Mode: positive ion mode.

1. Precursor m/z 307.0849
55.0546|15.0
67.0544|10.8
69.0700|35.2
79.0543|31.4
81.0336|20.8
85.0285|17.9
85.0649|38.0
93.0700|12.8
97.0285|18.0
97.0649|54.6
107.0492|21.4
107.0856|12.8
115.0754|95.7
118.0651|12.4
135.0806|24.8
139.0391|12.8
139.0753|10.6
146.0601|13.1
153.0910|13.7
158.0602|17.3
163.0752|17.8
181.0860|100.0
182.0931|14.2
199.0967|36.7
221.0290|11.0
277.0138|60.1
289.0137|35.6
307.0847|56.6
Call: Ion formula probably C12H19O7S+. This ion alone may not settle the call. Eluted at 1.1 min.
Peak formulas, by exact mass: m/z 307.0847 C12H19O7S+ (precursor); m/z 199.0967 C10H15O4+; m/z 182.0931 C10H14O3+•; m/z 181.0860 C10H13O3+; m/z 163.0752 C10H11O2+; m/z 153.0910 C9H13O2+; m/z 139.0753 C8H11O2+; m/z 139.0391 C7H7O3+; m/z 135.0806 C9H11O+; m/z 115.0754 C6H11O2+; m/z 107.0856 C8H11+; m/z 107.0492 C7H7O+; m/z 97.0649 C6H9O+; m/z 97.0285 C5H5O2+; m/z 93.0700 C7H9+; m/z 85.0649 C5H9O+; m/z 85.0285 C4H5O2+; m/z 81.0336 C5H5O+; m/z 79.0543 C6H7+; m/z 69.0700 C5H9+; m/z 67.0544 C5H7+; m/z 55.0546 C4H7+

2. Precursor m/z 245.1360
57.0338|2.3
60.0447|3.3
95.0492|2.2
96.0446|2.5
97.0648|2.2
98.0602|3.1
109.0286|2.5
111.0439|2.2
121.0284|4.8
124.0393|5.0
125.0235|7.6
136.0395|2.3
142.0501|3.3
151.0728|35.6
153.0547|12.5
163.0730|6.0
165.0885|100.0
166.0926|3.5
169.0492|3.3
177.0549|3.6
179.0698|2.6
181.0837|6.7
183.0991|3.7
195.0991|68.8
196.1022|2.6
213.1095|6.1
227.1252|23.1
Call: Ion formula probably C8H17N6O3+. Eluted at 1.1 min.
Possible structures for C8H16N6O3 [M+H]+ (probability): COCNc1nc(NCO)nc(NCOC)n1, p=30%; COCN(COC)c1nc(N)nc(NCO)n1, p=18%; not listed, p=52%
Peak formulas, by exact mass: m/z 227.1252 C8H15N6O2+ (loss of H2O); m/z 213.1095 C7H13N6O2+ (loss of CH4O); m/z 195.0991 C7H11N6O+ (loss of CH6O2); m/z 181.0837 C6H9N6O+ (loss of C2H8O2); m/z 165.0885 C6H9N6+ (loss of C2H8O3); m/z 163.0730 C6H7N6+ (loss of C2H10O3)

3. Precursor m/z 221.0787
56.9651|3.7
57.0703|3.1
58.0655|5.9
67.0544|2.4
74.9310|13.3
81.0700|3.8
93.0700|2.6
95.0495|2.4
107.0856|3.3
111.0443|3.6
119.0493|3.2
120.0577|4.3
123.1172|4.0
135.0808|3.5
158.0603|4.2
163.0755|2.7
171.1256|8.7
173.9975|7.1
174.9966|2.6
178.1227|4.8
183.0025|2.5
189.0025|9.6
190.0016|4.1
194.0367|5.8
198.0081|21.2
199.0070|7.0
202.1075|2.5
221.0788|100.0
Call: Ion formula probably C10H14NaO4+. This scan alone may not settle the call. Eluted at 1.0 min.

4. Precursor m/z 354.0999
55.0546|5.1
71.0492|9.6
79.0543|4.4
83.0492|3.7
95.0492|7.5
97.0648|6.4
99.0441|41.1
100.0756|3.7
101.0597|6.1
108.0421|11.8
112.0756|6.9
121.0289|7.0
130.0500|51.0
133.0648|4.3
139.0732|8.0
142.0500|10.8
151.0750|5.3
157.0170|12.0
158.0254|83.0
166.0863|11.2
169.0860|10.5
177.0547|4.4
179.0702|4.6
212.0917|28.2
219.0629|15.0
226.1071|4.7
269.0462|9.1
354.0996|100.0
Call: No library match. Formula: undetermined. Fragments with one fitting formula: 142.0500 C6H8NO3+, 130.0500 C5H8NO3+, 112.0756 C6H10NO+, 101.0597 C5H9O2+, 99.0441 C5H7O2+, 97.0648 C6H9O+, 95.0492 C6H7O+, 79.0543 C6H7+, 71.0492 C4H7O+, 55.0546 C4H7+. Eluted at 1.0 min.

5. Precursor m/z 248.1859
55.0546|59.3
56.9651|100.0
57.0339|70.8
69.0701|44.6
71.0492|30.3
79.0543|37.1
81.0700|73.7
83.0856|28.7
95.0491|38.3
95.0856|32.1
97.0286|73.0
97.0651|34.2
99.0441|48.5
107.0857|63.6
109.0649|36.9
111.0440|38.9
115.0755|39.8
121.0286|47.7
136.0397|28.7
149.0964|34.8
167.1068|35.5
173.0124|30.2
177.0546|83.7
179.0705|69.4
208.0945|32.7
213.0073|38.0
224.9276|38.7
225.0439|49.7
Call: Ion formula probably C12H26NO4+. This scan alone may not settle the call. Eluted at 1.1 min.
Peak formulas, by exact mass: m/z 167.1068 C10H15O2+ (loss of C2H11NO2); m/z 149.0964 C10H13O+ (loss of C2H13NO3); m/z 115.0755 C6H11O2+; m/z 111.0440 C6H7O2+; m/z 109.0649 C7H9O+; m/z 107.0857 C8H11+; m/z 99.0441 C5H7O2+; m/z 97.0651 C6H9O+; m/z 97.0286 C5H5O2+; m/z 95.0856 C7H11+; m/z 95.0491 C6H7O+; m/z 83.0856 C6H11+; m/z 81.0700 C6H9+; m/z 79.0543 C6H7+; m/z 71.0492 C4H7O+; m/z 69.0701 C5H9+; m/z 57.0339 C3H5O+; m/z 55.0546 C4H7+

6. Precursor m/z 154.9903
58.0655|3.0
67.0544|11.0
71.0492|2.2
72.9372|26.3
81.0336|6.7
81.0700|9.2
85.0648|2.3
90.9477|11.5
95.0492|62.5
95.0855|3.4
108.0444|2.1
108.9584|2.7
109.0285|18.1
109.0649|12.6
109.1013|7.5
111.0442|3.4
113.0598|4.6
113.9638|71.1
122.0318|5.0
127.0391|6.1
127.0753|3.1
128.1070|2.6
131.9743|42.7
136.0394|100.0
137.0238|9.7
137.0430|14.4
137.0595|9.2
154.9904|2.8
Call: Likely iron adduct ion: FeC4H7N2O+. Eluted at 1.1 min.

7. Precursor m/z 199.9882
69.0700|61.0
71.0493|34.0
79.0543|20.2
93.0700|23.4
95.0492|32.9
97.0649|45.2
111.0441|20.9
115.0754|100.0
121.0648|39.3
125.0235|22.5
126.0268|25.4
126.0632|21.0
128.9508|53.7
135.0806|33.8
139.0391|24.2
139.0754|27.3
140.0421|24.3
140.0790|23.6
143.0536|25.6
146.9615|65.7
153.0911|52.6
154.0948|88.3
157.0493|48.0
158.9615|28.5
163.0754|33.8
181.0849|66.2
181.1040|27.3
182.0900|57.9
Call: Likely iron adduct ion: FeC5H8N2O3+. This scan alone may not settle the call. Eluted at 1.0 min.

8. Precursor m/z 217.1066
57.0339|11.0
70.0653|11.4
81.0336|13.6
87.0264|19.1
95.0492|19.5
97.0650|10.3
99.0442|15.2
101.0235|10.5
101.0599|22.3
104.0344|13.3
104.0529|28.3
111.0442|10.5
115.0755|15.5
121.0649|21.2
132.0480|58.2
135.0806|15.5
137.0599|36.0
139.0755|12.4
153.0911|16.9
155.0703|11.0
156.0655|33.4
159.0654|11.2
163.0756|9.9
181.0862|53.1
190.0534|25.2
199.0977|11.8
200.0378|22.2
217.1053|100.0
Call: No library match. Formula: undetermined. Precursor loses 2 H2O to 181.0862, 3 H2O to 163.0756, CH2O2 + H2O to 153.0911. Fragments with one fitting formula: 159.0654 C7H11O4+, 156.0655 C7H10NO3+, 155.0703 C8H11O3+, 115.0755 C6H11O2+, 111.0442 C6H7O2+, 101.0599 C5H9O2+, 101.0235 C4H5O3+, 99.0442 C5H7O2+, 97.0650 C6H9O+, 95.0492 C6H7O+, 81.0336 C5H5O+, 70.0653 C4H8N+, 57.0339 C3H5O+. Possible markers: 70.0653 (proline immonium). Eluted at 1.0 min.

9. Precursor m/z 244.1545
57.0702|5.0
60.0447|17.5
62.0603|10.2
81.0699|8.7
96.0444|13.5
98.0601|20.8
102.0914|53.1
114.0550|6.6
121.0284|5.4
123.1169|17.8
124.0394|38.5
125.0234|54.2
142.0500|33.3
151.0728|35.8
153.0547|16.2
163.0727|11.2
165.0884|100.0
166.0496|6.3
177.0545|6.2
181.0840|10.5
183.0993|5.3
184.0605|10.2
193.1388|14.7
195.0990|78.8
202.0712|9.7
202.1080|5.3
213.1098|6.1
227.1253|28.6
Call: Composition C12H22NO4+; not identified further. This scan alone may not settle the call. Eluted at 1.1 min.

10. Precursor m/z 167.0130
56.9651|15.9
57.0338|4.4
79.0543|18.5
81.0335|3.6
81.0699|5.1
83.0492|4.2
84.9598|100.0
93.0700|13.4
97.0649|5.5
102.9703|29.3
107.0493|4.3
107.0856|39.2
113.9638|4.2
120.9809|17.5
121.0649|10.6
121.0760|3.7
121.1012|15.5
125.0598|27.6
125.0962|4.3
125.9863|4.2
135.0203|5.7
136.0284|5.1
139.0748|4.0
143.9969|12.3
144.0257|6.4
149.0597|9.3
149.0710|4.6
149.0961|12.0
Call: Likely calcium adduct ion: CaC5H7N2O2+. This scan alone may not settle the call. Eluted at 1.0 min.

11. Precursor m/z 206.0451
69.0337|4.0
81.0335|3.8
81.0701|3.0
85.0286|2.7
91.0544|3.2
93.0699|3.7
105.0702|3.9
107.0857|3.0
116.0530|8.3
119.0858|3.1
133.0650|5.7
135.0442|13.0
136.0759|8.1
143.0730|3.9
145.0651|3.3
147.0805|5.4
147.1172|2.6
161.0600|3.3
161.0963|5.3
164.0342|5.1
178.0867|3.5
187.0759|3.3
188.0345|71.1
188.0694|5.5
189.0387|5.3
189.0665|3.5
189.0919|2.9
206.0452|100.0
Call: C10H8NO4+; most likely C10H7NO4 as [M+H]+. No structure assigned. This scan alone may not settle the call. Eluted at 1.0 min.
Peak formulas, by exact mass: m/z 206.0452 C10H8NO4+ (precursor); m/z 188.0345 C10H6NO3+ (loss of H2O); m/z 164.0342 C8H6NO3+ (loss of C2H2O); m/z 135.0442 C8H7O2+ (loss of C2HNO2); m/z 91.0544 C7H7+; m/z 81.0335 C5H5O+; m/z 69.0337 C4H5O+

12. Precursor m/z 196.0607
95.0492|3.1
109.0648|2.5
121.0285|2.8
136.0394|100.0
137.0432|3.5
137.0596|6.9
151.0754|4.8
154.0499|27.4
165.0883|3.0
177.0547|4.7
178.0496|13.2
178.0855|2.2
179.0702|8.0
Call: Tentatively N-Acetyl Mesalazine, CC(=O)Nc1ccc(O)c(C(=O)O)c1 or a related isomer (C9H9NO4, [M+H]+). Likely class: Benzene and substituted derivatives. Eluted at 1.1 min.
Possible structures for C9H9NO4 [M+H]+ (probability): 4-acetamidosalicylic acid, CC(=O)Nc1ccc(C(=O)O)c(O)c1, p=9%; N-Acetyl Mesalazine, CC(=O)Nc1ccc(O)c(C(=O)O)c1, p=7%; 3-Acetamido-4-hydroxybenzoic acid, CC(=O)Nc1cc(C(=O)O)ccc1O, p=3%; not listed, p=81%
Peak formulas, by exact mass: m/z 178.0496 C9H8NO3+ (loss of H2O); m/z 154.0499 C7H8NO3+ (loss of C2H2O); m/z 137.0596 C8H9O2+ (loss of CHNO2); m/z 136.0394 C7H6NO2+ (loss of C2H4O2)

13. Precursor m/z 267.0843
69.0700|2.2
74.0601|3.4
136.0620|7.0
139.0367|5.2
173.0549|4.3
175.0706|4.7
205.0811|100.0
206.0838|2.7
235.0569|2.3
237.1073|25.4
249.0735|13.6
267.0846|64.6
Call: C11H16NaO6+; most likely C11H16O6 as [M+Na]+. No structure assigned. Much of the strong signal is not assigned to this ion. Eluted at 0.9 min.

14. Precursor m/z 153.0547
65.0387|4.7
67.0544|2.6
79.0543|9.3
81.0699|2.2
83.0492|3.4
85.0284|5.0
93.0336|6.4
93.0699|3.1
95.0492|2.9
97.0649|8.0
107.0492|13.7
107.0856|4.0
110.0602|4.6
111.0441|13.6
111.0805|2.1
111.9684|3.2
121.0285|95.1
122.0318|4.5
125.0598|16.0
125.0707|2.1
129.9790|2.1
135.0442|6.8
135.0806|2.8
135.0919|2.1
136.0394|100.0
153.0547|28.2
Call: C8H9O3+; most likely C8H8O3 as [M+H]+. No structure assigned. Eluted at 1.0 min.
Peak formulas, by exact mass: m/z 153.0547 C8H9O3+ (precursor); m/z 135.0442 C8H7O2+ (loss of H2O); m/z 125.0598 C7H9O2+ (loss of CO); m/z 121.0285 C7H5O2+ (loss of CH4O); m/z 111.0441 C6H7O2+ (loss of C2H2O); m/z 107.0492 C7H7O+ (loss of CH2O2); m/z 97.0649 C6H9O+ (loss of C2O2); m/z 93.0336 C6H5O+ (loss of C2H4O2); m/z 85.0284 C4H5O2+ (loss of C4H4O); m/z 79.0543 C6H7+ (loss of C2H2O3); m/z 65.0387 C5H5+ (loss of C3H4O3)

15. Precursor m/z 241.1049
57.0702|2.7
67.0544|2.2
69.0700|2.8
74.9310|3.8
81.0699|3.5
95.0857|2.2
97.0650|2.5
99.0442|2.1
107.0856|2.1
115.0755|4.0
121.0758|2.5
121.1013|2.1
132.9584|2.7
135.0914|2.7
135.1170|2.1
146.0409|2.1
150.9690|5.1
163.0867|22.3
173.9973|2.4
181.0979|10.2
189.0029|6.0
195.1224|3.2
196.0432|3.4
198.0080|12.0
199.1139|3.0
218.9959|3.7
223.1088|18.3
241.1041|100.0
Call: Composition C10H18NaO5+; not identified further. This scan alone may not settle the call. Eluted at 1.1 min.

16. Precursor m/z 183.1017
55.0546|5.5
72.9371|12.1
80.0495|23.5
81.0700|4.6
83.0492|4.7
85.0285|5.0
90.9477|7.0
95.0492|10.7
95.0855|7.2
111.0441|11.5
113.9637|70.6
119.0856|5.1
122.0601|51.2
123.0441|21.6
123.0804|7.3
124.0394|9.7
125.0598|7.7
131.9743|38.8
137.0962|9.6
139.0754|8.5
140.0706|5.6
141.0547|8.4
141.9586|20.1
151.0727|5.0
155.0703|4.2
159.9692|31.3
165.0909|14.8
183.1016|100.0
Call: C10H15O3+; most likely C10H14O3 as [M+H]+. No structure assigned. Much of the strong signal is not assigned to this ion. Eluted at 1.1 min.

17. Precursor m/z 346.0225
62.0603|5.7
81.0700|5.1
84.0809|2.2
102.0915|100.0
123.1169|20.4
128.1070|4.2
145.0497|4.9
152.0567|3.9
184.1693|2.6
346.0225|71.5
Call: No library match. Formula: undetermined. Fragments with one fitting formula: 123.1169 C9H15+, 102.0915 C5H12NO+, 81.0700 C6H9+, 62.0603 C2H8NO+. Eluted at 1.0 min.

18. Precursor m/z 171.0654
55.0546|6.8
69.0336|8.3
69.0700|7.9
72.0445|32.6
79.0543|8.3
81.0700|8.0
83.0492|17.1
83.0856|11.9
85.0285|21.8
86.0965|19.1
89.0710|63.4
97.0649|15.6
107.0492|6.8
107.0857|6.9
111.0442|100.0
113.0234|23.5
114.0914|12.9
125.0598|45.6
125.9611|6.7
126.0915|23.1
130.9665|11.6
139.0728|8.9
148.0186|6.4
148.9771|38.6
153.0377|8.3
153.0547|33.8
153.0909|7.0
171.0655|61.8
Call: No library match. Formula: undetermined. Precursor loses H2O to 153.0547, CH2O2 to 125.0598, C2H4O2 to 111.0442, C2H2O3 to 97.0649. Fragments with one fitting formula: 153.0547 C8H9O3+, 125.0598 C7H9O2+, 113.0234 C5H5O3+, 111.0442 C6H7O2+, 107.0492 C7H7O+, 97.0649 C6H9O+, 89.0710 C3H9N2O+, 85.0285 C4H5O2+, 83.0856 C6H11+, 83.0492 C5H7O+, 81.0700 C6H9+, 79.0543 C6H7+, 69.0700 C5H9+, 69.0336 C4H5O+, 55.0546 C4H7+. Eluted at 1.0 min.

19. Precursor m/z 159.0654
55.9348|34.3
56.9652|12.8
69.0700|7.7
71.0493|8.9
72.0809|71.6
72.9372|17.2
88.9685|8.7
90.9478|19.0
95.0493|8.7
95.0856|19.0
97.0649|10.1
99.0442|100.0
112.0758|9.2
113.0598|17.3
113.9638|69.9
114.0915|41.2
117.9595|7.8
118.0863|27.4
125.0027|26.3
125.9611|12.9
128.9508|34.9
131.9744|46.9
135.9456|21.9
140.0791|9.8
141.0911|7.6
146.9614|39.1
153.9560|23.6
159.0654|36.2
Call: C7H11O4+; most likely C7H10O4 as [M+H]+. No structure assigned. Much of the strong signal is not assigned to this ion. Eluted at 0.9 min.

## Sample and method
Organism: Alternaria
MS platform: Q Exactive
Preparation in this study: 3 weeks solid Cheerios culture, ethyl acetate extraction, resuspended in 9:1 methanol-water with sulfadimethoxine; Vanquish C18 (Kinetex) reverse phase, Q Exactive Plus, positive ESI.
Time: 3 weeks
Extract: ethyl acetate
Material: fungal culture extract
Method: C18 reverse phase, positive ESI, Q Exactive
Title: Chemical and Genetic Fungal Diversity
Repository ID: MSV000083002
